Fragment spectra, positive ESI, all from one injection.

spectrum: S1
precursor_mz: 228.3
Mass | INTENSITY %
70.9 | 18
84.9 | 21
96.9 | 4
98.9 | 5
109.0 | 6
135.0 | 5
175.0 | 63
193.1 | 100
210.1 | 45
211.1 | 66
Tentative composition C15H34N+. The call may need more than this one scan. Elutes at 71.0 min. Energy setting: 35.

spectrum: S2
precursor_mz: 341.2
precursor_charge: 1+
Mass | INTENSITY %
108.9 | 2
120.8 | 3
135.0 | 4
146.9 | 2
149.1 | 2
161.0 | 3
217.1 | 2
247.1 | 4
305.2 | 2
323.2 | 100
Tentative composition C23H33O2+. The call may need more than this one scan. Elutes at 71.0 min. Energy setting: 35.

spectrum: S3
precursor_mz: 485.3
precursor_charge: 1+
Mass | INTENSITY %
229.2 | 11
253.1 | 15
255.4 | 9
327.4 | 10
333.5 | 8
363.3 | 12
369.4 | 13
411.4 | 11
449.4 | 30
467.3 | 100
Tentative composition C21H37N6O7+. The call may need more than this one scan. Elutes at 71.2 min. Energy setting: 35.

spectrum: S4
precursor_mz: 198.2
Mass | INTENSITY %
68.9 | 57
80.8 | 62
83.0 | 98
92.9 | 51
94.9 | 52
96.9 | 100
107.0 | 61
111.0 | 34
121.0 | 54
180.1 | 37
Tentative composition C12H24NO+. The call may need more than this one scan. Elutes at 71.4 min. Energy setting: 35.

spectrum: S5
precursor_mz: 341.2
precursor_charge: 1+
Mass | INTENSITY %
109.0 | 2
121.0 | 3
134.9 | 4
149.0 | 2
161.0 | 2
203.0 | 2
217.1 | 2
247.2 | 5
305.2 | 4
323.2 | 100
Tentative composition C23H33O2+. The call may need more than this one scan. Elutes at 71.4 min. Energy setting: 35.

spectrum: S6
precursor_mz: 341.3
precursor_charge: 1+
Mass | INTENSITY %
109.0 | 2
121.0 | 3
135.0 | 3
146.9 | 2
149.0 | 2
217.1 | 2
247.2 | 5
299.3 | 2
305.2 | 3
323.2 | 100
Tentative composition C23H33O2+. The call may need more than this one scan. Elutes at 71.5 min. Energy setting: 35.

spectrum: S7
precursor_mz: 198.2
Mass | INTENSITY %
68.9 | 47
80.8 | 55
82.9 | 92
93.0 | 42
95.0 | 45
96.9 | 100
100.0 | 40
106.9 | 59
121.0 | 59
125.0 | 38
Tentative composition C12H24NO+. The call may need more than this one scan. Elutes at 71.5 min. Energy setting: 35.

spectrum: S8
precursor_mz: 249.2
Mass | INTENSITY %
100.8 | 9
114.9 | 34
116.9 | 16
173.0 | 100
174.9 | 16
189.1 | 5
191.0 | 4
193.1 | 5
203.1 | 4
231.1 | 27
Tentative composition C13H29O4+. The call may need more than this one scan. Elutes at 71.6 min. Energy setting: 35.

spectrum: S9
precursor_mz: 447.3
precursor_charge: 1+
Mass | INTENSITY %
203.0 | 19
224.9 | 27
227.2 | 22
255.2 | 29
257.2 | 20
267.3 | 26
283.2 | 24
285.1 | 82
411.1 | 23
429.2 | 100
Tentative composition C26H39O6+. The call may need more than this one scan. Elutes at 71.6 min. Energy setting: 35.

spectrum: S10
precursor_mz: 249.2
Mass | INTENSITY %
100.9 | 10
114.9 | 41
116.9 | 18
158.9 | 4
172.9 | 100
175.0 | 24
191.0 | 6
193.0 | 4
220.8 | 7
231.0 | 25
Tentative composition C13H29O4+. The call may need more than this one scan. Elutes at 71.6 min. Energy setting: 35.

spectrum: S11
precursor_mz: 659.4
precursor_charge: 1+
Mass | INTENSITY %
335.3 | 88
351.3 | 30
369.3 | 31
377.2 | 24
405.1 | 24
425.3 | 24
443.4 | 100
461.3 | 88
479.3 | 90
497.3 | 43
Tentative composition C33H55O13+. The call may need more than this one scan. Elutes at 71.9 min. Energy setting: 35.

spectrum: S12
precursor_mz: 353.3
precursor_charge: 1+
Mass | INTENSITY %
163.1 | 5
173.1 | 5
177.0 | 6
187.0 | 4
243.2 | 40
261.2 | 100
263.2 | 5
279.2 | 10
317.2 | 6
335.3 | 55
Tentative composition C21H37O4+. The call may need more than this one scan. Elutes at 71.9 min. Energy setting: 35.

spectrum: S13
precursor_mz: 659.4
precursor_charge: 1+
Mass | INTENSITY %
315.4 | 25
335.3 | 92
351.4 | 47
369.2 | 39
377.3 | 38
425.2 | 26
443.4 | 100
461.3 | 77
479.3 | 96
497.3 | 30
Tentative composition C33H55O13+. The call may need more than this one scan. Elutes at 71.9 min. Energy setting: 35.

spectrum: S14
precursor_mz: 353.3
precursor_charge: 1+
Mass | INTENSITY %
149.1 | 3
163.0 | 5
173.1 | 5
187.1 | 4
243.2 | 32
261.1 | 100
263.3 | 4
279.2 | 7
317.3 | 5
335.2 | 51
Tentative composition C21H37O4+. The call may need more than this one scan. Elutes at 72.0 min. Energy setting: 35.

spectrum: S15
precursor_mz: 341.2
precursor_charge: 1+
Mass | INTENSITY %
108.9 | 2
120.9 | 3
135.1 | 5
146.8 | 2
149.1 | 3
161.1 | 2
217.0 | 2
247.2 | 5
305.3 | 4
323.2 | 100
Tentative composition C23H33O2+. The call may need more than this one scan. Elutes at 72.1 min. Energy setting: 35.

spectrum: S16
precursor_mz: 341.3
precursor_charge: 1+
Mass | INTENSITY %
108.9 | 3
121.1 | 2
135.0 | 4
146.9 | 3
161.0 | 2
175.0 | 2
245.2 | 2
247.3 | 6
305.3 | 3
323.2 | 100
Tentative composition C23H33O2+. The call may need more than this one scan. Elutes at 72.2 min. Energy setting: 35.

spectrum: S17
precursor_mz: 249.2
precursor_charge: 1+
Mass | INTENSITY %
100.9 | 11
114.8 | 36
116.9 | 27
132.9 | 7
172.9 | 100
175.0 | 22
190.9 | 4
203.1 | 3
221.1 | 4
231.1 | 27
Tentative composition C13H29O4+. The call may need more than this one scan. Elutes at 72.3 min. Energy setting: 35.

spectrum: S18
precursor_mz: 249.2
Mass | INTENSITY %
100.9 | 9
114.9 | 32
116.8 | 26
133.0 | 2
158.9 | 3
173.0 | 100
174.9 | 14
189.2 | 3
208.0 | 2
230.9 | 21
Tentative composition C13H29O4+. The call may need more than this one scan. Elutes at 72.3 min. Energy setting: 35.

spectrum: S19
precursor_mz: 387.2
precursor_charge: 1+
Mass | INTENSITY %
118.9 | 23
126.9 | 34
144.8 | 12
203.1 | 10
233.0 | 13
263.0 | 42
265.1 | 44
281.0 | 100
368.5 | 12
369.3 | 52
Tentative composition C22H27O6+. The call may need more than this one scan. Elutes at 72.4 min. Energy setting: 35.

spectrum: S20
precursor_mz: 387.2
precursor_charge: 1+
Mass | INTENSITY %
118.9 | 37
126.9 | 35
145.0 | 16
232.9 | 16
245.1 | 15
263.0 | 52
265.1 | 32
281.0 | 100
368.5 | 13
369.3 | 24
Tentative composition C22H27O6+. The call may need more than this one scan. Elutes at 72.4 min. Energy setting: 35.

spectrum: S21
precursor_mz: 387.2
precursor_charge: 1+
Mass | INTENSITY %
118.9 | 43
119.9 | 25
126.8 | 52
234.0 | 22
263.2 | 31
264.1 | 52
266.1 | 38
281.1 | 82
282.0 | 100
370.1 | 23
Tentative composition C22H27O6+. The call may need more than this one scan. Elutes at 72.6 min. Energy setting: 35.

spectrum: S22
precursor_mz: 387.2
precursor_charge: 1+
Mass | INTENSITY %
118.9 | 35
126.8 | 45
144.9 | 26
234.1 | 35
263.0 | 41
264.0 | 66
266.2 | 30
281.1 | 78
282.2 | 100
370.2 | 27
Tentative composition C22H27O6+. The call may need more than this one scan. Elutes at 72.6 min. Energy setting: 35.

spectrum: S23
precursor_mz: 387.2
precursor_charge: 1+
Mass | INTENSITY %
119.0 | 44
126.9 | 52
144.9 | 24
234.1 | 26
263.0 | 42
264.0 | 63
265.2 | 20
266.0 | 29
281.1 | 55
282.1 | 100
Tentative composition C22H27O6+. The call may need more than this one scan. Elutes at 72.7 min. Energy setting: 35.

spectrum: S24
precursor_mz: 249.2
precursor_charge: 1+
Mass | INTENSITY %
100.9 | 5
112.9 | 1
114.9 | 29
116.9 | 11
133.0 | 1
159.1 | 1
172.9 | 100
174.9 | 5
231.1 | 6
Tentative composition C13H29O4+. The call may need more than this one scan. Elutes at 72.8 min. Energy setting: 35.

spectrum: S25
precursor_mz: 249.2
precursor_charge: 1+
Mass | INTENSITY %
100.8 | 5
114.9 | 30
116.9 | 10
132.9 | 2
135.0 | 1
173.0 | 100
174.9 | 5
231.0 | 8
Tentative composition C13H29O4+. The call may need more than this one scan. Elutes at 72.8 min. Energy setting: 35.

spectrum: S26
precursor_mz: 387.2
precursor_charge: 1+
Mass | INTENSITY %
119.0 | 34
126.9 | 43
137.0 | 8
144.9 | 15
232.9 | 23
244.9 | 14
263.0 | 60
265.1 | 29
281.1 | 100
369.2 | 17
Tentative composition C22H27O6+. The call may need more than this one scan. Elutes at 72.9 min. Energy setting: 35.

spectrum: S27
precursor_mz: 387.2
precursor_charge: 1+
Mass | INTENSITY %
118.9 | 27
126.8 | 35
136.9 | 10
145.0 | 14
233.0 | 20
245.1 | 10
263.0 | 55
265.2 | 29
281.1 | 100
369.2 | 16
Tentative composition C22H27O6+. The call may need more than this one scan. Elutes at 73.0 min. Energy setting: 35.

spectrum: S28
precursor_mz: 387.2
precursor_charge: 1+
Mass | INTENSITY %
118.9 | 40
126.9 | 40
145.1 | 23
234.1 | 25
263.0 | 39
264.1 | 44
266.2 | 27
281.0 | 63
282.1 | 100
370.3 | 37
Tentative composition C22H27O6+. The call may need more than this one scan. Elutes at 73.0 min. Energy setting: 35.

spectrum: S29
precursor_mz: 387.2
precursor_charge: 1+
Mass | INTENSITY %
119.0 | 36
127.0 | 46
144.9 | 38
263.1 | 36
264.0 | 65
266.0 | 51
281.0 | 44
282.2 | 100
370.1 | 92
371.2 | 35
Tentative composition C22H27O6+. The call may need more than this one scan. Elutes at 73.1 min. Energy setting: 35.

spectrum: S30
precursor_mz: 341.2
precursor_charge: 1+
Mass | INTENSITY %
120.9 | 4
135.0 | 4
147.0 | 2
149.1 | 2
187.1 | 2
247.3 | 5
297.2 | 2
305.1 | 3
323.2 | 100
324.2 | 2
Tentative composition C23H33O2+. The call may need more than this one scan. Elutes at 73.2 min. Energy setting: 35.

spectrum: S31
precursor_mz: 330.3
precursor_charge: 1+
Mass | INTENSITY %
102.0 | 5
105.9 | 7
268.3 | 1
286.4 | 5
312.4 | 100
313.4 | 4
Tentative composition C20H44NO2+. The call may need more than this one scan. Elutes at 73.9 min. Energy setting: 35.

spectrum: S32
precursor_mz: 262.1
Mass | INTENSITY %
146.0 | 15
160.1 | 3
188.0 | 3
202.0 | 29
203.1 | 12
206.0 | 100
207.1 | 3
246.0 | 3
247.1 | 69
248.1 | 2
Tentative composition C15H20NO3+. The call may need more than this one scan. Elutes at 73.9 min. Energy setting: 35.

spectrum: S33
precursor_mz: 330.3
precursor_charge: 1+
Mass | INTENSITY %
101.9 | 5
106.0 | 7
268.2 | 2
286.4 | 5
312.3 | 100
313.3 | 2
Tentative composition C20H44NO2+. The call may need more than this one scan. Elutes at 74.0 min. Energy setting: 35.

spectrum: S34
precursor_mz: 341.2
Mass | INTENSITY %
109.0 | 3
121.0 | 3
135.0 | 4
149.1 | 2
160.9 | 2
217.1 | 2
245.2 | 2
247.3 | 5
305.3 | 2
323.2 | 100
Tentative composition C23H33O2+. The call may need more than this one scan. Elutes at 74.0 min. Energy setting: 35.

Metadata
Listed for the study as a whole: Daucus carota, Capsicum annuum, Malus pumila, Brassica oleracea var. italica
Acquired on: LTQ-FT (Thermo Fisher Scientific)
Sample: tissue: fruit; isolate: KDRI2022_SE62_KP008; organism: Capsicum annuum
Title: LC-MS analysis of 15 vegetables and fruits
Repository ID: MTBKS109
